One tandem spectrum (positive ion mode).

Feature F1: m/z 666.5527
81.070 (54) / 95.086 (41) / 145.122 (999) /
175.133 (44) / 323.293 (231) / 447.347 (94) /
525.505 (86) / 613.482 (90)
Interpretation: Fragments with one fitting formula: 145.122 C8H17O2+, 81.070 C6H9+. It comes off at 7.0 min.

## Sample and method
Organism: Homo sapiens
Acquired on: Q Exactive
Run details: method: C18 reverse phase, ESI positive, Q Exactive; extract: methanol-water (1:1); clinical group: no disease reported; material: tooth powder
Dataset: phase2 1000 teeth
